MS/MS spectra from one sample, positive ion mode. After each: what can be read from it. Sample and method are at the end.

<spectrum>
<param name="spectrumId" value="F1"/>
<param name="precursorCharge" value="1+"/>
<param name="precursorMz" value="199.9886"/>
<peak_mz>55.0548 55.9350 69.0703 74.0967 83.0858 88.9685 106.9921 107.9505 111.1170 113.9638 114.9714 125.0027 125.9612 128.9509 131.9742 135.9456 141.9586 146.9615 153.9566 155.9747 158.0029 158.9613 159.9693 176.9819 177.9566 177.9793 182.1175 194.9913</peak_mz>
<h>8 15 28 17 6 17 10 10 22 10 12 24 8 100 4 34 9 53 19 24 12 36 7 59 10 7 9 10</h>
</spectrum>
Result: Likely inorganic or metal-containing ion. Eluted at 24 s.

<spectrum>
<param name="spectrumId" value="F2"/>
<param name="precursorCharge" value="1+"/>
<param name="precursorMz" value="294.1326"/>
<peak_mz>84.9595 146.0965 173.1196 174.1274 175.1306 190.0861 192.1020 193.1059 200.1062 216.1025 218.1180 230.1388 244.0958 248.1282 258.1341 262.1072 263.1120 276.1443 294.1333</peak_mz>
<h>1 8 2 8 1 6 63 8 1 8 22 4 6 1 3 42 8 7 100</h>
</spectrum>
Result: Losses from the precursor: CH4O to 262.1072. Candidate ion formulas, none certain: C15H20NO5+ 0.63. If right, neutral C15H19NO5, [M+H]+. Assuming C15H20NO5+: fragments: 262.1072 C14H16NO4+, 244.0958 C14H14NO3+, 218.1180 C13H16NO2+, 216.1025 C13H14NO2+, 192.1020 C11H14NO2+, 190.0861 C11H12NO2+, 174.1274 C12H16N+, 146.0965 C10H12N+. Eluted at 23 s.

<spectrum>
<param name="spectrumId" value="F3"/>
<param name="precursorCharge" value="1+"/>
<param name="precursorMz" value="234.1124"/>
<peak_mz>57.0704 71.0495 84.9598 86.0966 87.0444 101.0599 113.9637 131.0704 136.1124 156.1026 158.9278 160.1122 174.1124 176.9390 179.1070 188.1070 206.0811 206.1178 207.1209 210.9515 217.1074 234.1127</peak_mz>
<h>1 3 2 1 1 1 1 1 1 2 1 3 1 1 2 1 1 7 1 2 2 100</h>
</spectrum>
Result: Tentative composition C13H16NO3+. Eluted at 23 s.
Annotated peaks: 57.0704: C4H9+ | 71.0495: C4H7O+ | 86.0966: C5H12N+ | 87.0444: C4H7O2+ | 101.0599: C5H9O2+ | 131.0704: C6H11O3+ | 136.1124: C9H14N+ (C4H2O3 lost) | 160.1122: C11H14N+ (C2H2O3 lost) | 179.1070: C11H15O2+ (C2HNO lost) | 188.1070: C12H14NO+ (CH2O2 lost) | 206.0811: C11H12NO3+ (C2H4 lost) | 206.1178: C12H16NO2+ (CO lost) | 234.1127: precursor

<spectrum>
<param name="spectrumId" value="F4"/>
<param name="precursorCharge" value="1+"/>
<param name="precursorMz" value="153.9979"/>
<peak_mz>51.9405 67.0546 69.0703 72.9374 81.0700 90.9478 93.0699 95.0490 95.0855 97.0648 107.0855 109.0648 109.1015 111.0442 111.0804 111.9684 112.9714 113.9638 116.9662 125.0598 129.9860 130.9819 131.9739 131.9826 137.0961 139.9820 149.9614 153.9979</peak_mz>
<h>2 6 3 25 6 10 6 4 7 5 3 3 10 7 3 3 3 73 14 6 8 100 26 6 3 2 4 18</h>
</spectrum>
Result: Not annotated. Eluted at 23 s.

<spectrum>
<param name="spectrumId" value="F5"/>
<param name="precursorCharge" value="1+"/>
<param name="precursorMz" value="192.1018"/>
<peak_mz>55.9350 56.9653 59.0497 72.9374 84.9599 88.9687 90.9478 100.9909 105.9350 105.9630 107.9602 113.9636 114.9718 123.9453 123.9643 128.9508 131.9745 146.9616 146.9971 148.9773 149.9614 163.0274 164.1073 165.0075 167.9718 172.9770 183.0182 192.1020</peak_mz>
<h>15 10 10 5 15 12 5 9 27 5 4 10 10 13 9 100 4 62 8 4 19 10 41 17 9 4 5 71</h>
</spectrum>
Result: Losses from the precursor: CO to 164.1073. Small ions: 59.0497 C3H7O+. Eluted at 21 s.

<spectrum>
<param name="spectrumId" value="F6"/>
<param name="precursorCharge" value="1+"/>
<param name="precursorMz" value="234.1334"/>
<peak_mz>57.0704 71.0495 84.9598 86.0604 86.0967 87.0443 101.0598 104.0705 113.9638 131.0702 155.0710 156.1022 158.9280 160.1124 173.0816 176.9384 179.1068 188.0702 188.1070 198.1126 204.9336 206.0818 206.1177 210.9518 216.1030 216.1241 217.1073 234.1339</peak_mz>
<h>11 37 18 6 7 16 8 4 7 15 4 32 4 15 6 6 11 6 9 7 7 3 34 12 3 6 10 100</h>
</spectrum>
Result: Likely formula C10H19NO5 ([M+H]+, ion C10H20NO5+). Eluted at 22 s.
Annotated peaks: 57.0704: C4H9+ | 71.0495: C4H7O+ | 86.0604: C4H8NO+ | 86.0967: C5H12N+ | 87.0443: C4H7O2+ | 101.0598: C5H9O2+ | 104.0705: C4H10NO2+ | 131.0702: C6H11O3+ | 155.0710: C8H11O3+ (C2H9NO2 lost) | 156.1022: C8H14NO2+ (C2H6O3 lost) | 173.0816: C8H13O4+ (C2H7NO lost) | 198.1126: C10H16NO3+ (2 H2O lost) | 216.1241: C10H18NO4+ (H2O lost) | 217.1073: C10H17O5+ (NH3 lost) | 234.1339: precursor

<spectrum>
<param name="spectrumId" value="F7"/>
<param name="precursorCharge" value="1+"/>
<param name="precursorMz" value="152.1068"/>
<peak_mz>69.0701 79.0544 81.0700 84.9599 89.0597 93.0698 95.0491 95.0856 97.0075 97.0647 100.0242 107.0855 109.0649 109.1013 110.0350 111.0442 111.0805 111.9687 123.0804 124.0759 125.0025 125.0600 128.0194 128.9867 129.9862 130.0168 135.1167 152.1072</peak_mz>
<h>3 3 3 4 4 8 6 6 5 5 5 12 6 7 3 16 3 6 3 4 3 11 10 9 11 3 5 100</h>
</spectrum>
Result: Tentative composition C9H14NO+. Eluted at 21 s.

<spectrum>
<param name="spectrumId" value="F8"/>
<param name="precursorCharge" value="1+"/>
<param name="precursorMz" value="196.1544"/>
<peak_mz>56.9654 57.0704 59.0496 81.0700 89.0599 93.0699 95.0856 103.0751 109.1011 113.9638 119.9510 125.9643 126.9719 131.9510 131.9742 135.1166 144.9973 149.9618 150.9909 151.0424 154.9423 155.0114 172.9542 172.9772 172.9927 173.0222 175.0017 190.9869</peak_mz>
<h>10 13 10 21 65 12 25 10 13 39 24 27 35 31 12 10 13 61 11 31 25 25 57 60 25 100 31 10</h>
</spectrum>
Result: Tentative composition C9H18N5+. A better scan would help confirm this. Some main peaks are unassigned, so the spectrum may be mixed. Eluted at 25 s.

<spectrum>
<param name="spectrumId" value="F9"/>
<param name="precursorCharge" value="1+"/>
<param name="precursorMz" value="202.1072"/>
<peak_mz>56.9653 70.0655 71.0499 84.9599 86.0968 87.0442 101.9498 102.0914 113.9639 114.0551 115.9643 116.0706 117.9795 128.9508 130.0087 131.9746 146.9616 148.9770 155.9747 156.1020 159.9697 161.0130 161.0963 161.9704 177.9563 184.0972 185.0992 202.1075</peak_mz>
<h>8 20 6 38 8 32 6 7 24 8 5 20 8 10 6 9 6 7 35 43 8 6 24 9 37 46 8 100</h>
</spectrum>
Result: Likely formula C9H15NO4 ([M+H]+, ion C9H16NO4+). Eluted at 20 s.

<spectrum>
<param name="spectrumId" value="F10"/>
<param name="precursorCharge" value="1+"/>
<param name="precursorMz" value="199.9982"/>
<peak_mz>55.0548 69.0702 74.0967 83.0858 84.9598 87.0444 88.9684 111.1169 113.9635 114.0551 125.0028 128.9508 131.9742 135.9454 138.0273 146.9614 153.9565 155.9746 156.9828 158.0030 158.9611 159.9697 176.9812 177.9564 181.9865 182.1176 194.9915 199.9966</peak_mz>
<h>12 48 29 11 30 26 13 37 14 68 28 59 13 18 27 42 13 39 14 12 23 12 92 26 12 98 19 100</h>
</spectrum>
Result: Likely metal adduct ion. Eluted at 20 s.

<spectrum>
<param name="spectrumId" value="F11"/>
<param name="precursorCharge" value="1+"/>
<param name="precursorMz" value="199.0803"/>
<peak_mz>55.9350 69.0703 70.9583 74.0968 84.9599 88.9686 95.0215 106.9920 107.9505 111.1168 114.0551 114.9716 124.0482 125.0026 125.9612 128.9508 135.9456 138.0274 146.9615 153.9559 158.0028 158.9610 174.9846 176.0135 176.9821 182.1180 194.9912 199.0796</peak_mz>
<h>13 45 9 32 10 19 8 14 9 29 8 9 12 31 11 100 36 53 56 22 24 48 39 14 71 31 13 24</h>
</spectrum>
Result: Tentative composition C5H12N4NaO3+. Some main peaks are unassigned, so the spectrum may be mixed. Eluted at 22 s.

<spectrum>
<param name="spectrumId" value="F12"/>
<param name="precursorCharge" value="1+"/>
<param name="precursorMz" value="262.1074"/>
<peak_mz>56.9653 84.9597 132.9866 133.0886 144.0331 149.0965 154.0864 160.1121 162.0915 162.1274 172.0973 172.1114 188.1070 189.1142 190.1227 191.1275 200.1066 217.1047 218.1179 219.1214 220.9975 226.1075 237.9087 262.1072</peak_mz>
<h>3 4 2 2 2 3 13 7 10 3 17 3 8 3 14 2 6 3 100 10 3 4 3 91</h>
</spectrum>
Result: Likely formula C14H15NO4 ([M+H]+, ion C14H16NO4+). Eluted at 21 s.
Annotated peaks: 154.0864: C8H12NO2+ | 160.1121: C11H14N+ | 162.0915: C10H12NO+ | 188.1070: C12H14NO+ (C2H2O3 lost) | 190.1227: C12H16NO+ (C2O3 lost) | 200.1066: C13H14NO+ (CH2O3 lost) | 218.1179: C13H16NO2+ (CO2 lost) | 262.1072: precursor
Chance of each structure for C14H15NO4 [M+H]+: C=C1CCn2c1cc1c(c2=O)COC(=O)C1(O)CC 0.49 | CCC1(C)C(=O)OCc2c1cc1n(c2=O)CCC1=O 0.06 | none of these 0.45

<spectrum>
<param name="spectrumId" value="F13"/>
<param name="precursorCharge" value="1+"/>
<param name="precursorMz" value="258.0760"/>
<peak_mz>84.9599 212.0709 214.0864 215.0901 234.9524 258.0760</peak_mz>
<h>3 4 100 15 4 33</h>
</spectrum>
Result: Tentative composition C14H12NO4+. Eluted at 25 s.
Annotated peaks: 214.0864: C13H12NO2+ (CO2 lost) | 258.0760: precursor

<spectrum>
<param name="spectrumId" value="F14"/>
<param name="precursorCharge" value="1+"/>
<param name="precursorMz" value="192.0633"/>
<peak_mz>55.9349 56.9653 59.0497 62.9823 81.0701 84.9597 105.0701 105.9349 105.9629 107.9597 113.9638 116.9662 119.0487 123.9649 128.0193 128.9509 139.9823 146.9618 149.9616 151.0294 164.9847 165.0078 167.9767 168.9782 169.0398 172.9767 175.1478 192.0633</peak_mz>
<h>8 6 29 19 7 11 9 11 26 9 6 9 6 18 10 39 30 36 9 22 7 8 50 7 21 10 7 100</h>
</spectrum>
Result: Composition C8H11NNaO3+; not identified further. This ion alone may not settle the call. Eluted at 25 s.

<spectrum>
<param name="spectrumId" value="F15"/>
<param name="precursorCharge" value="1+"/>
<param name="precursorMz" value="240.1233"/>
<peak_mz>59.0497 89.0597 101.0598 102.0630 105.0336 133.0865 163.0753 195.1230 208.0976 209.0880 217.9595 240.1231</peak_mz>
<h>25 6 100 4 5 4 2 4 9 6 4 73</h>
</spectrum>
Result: Tentative composition C12H18NO4+. Eluted at 25 s.
Annotated peaks: 59.0497: C3H7O+ | 89.0597: C4H9O2+ | 101.0598: C5H9O2+ | 105.0336: C7H5O+ | 208.0976: C11H14NO3+ (CH4O lost) | 240.1231: precursor

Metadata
Instrument: Q Exactive
Preparation in this study: Fecal pellets (50 mg) extracted with 50% MeOH, bead homogenized, lyophilized, resuspended in 50% MeOH; Vanquish UHPLC Kinetex C18, Q Exactive, positive mode, MS/MS.
Material: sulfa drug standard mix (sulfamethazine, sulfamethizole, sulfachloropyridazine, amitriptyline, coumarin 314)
Run type: standard
Data set: ONR RatStudy
Accession: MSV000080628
